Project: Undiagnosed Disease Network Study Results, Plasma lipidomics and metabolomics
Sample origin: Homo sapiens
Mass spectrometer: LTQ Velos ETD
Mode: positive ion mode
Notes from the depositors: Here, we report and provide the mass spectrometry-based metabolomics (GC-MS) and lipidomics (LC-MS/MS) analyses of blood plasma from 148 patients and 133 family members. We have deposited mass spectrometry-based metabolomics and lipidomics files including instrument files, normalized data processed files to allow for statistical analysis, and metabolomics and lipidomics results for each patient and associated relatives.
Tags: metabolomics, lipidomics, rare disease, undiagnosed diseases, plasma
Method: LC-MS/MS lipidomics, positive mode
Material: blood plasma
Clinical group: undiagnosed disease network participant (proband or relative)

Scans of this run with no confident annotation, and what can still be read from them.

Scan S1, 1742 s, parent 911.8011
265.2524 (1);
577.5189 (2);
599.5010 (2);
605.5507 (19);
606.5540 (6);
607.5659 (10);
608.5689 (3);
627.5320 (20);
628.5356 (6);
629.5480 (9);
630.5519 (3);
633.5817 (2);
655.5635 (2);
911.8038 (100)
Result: Fragments: 655.5635 C41H76NaO4+, 633.5817 C41H77O4+, 627.5320 C39H72NaO4+, 607.5659 C39H75O4+, 605.5507 C39H73O4+, 599.5010 C37H68NaO4+. C57H108NaO6+; most likely C57H108O6 as [M+Na]+. No structure assigned. (p = 0.87)

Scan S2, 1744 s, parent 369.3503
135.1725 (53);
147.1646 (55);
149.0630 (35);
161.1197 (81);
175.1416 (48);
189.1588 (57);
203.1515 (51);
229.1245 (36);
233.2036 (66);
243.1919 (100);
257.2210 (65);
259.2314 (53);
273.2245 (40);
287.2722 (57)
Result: Ion formula C27H45+; adduct and structure open. A better scan would help confirm this. Some main peaks are unassigned, so the spectrum may be mixed.

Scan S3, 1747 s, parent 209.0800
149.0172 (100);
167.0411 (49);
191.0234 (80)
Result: Likely calcium adduct ion: CaC5H17N2O4+. (p = 0.74)

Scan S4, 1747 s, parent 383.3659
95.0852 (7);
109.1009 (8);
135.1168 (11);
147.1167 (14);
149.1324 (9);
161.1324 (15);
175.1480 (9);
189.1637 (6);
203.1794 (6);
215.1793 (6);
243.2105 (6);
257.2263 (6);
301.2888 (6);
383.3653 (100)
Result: Peaks explained: 161.1324 C12H17+, 147.1167 C11H15+, 135.1168 C10H15+. Ion formula C28H47+; adduct and structure open. (p = 1.00).
Structure candidates, most likely first: Campesterol, CC(C)C(C)CCC(C)C1CCC2C3CC=C4CC(O)CCC4(C)C3CCC12C as [M+H-H2O]+ 0.30; 6alpha-hydroxycampestanol, CC(C)C(C)CCC(C)C1CCC2C3CC(O)C4CC(O)CCC4(C)C3CCC12C as [M+H-2H2O]+ 0.04; something else 0.66

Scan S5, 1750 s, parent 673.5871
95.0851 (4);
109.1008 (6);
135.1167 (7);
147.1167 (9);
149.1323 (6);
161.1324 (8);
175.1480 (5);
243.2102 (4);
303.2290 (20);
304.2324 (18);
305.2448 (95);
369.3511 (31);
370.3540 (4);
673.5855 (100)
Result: Assigned ions: 369.3511 C27H45+, 305.2448 C18H34NaO2+, 303.2290 C18H32NaO2+. A weak lead: CE 18:1, C45H78O2, [M+Na]+. (p = 0.51)

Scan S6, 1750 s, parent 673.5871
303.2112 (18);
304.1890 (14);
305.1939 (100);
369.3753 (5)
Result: Ion formula C45H78NaO2+; adduct and structure open. A better scan would help confirm this. Some main peaks are unassigned, so the spectrum may be mixed.

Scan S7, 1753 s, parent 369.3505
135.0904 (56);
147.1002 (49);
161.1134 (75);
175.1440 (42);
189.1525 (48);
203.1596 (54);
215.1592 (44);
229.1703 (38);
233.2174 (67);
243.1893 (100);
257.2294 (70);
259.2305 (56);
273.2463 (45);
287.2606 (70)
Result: Ion formula probably C27H45+. A better scan would help confirm this. Some main peaks are unassigned, so the spectrum may be mixed.

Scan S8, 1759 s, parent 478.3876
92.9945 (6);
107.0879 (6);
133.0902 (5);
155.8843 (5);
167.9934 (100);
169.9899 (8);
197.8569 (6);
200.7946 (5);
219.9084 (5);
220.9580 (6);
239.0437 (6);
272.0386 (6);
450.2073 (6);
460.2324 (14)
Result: Ion formula probably C29H52NO4+. A better scan would help confirm this.

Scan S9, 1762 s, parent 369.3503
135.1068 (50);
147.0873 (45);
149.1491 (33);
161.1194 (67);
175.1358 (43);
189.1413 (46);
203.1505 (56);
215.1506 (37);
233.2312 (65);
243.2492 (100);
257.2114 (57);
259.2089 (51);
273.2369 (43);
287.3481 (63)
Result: Ion formula probably C27H45+. A better scan would help confirm this. Some main peaks are unassigned, so the spectrum may be mixed.

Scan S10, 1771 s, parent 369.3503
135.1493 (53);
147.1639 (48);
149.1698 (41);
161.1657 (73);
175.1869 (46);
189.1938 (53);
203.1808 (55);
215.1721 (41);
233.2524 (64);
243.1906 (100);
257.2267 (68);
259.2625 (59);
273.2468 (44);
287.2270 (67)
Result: Ion formula probably C27H45+. A better scan would help confirm this. Some main peaks are unassigned, so the spectrum may be mixed.

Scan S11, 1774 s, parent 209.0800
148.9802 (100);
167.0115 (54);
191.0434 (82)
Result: Ion formula probably C11H13O4+. A better scan would help confirm this. Some main peaks are unassigned, so the spectrum may be mixed.

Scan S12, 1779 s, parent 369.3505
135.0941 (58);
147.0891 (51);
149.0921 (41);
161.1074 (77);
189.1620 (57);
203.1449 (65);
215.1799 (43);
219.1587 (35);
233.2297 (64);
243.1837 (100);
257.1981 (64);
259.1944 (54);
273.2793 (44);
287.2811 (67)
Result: Ion formula probably C27H45+. A better scan would help confirm this. Some main peaks are unassigned, so the spectrum may be mixed.

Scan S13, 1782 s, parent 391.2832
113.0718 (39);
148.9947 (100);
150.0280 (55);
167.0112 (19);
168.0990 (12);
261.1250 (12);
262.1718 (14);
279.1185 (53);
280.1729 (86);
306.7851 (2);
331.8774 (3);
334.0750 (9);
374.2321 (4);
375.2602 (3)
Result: Ion formula C24H39O4+; adduct and structure open. A better scan would help confirm this. Some main peaks are unassigned, so the spectrum may be mixed.

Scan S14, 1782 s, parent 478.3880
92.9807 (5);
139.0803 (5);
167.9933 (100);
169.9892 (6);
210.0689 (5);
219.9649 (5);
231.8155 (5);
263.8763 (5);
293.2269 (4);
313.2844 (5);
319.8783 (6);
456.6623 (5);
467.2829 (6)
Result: Ion formula probably C29H52NO4+. A better scan would help confirm this.

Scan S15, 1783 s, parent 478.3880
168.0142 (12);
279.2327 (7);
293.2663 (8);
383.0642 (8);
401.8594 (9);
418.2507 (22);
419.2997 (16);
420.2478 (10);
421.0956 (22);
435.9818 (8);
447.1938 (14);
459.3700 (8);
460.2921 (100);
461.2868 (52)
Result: Ion formula probably C29H52NO4+. Some main peaks are unassigned, so the spectrum may be mixed.

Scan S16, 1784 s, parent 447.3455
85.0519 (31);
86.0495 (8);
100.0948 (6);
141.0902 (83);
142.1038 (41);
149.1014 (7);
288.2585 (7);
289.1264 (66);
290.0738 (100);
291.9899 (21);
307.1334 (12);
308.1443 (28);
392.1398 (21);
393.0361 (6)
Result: Ion formula probably C28H47O4+. Some main peaks are unassigned, so the spectrum may be mixed.

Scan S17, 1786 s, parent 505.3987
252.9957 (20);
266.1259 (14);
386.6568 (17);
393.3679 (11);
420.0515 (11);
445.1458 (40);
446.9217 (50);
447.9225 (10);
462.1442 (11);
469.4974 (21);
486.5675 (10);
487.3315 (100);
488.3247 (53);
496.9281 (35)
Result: Ion formula probably C30H53N2O4+. A better scan would help confirm this. Some main peaks are unassigned, so the spectrum may be mixed.

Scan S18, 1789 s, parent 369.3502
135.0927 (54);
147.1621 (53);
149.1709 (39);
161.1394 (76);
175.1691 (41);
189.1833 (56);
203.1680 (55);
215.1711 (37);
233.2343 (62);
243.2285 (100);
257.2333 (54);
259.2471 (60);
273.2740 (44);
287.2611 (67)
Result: Ion formula probably C27H45+. A better scan would help confirm this. Some main peaks are unassigned, so the spectrum may be mixed.

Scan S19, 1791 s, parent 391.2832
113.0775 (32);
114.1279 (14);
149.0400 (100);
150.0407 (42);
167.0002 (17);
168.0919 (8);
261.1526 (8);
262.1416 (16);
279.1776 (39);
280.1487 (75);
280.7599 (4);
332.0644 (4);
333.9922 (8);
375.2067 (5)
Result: Ion formula probably C24H39O4+. A better scan would help confirm this. Some main peaks are unassigned, so the spectrum may be mixed.

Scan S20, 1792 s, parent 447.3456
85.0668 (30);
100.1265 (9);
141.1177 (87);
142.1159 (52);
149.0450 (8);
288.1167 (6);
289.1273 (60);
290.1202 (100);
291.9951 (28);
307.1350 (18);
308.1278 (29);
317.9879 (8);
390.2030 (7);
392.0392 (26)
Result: Ion formula probably C28H47O4+. A better scan would help confirm this. Some main peaks are unassigned, so the spectrum may be mixed.

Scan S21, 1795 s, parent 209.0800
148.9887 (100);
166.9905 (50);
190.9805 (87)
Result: Ion formula probably C11H13O4+. Some main peaks are unassigned, so the spectrum may be mixed.

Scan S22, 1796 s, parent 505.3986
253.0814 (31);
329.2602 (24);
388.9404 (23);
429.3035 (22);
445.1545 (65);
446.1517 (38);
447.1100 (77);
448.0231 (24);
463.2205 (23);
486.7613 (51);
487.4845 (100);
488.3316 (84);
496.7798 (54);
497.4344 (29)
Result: Ion formula probably C30H53N2O4+. A better scan would help confirm this. Some main peaks are unassigned, so the spectrum may be mixed.

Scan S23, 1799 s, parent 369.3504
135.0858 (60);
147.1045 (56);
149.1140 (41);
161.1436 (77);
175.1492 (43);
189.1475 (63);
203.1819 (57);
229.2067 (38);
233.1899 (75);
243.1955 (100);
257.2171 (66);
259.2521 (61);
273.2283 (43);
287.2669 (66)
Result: Ion formula C27H45+; adduct and structure open. A better scan would help confirm this. Some main peaks are unassigned, so the spectrum may be mixed.

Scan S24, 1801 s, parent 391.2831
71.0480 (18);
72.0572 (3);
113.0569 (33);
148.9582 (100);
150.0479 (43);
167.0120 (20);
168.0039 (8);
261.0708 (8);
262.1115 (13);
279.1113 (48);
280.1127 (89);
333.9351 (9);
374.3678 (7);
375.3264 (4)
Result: Ion formula probably C24H39O4+. A better scan would help confirm this. Some main peaks are unassigned, so the spectrum may be mixed.

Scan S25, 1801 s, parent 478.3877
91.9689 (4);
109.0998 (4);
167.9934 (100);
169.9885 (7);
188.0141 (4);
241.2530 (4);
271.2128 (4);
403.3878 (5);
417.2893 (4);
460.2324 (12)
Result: Ion formula probably C29H52NO4+. A better scan would help confirm this. Some main peaks are unassigned, so the spectrum may be mixed.

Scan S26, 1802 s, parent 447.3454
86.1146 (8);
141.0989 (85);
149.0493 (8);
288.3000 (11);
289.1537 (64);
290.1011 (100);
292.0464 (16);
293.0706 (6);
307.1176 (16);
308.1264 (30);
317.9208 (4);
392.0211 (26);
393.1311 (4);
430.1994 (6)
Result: Ion formula probably C28H47O4+. A better scan would help confirm this. Some main peaks are unassigned, so the spectrum may be mixed.

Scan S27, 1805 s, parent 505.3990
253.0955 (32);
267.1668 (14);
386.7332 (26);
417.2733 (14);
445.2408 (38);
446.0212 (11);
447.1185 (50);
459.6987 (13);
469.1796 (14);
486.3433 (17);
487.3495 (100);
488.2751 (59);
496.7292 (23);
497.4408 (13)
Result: Ion formula probably C30H53N2O4+. A better scan would help confirm this.

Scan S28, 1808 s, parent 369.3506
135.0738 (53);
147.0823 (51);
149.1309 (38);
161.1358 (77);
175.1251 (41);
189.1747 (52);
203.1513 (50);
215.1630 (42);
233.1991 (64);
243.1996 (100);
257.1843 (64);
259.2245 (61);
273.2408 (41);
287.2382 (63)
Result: Ion formula probably C27H45+. A better scan would help confirm this. Some main peaks are unassigned, so the spectrum may be mixed.

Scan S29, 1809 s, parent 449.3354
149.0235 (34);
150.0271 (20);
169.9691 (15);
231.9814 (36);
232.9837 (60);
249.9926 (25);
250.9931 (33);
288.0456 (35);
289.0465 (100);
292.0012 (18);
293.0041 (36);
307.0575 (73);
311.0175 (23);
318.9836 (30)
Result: Ion formula probably C26H45N2O4+. A better scan would help confirm this. Some main peaks are unassigned, so the spectrum may be mixed.
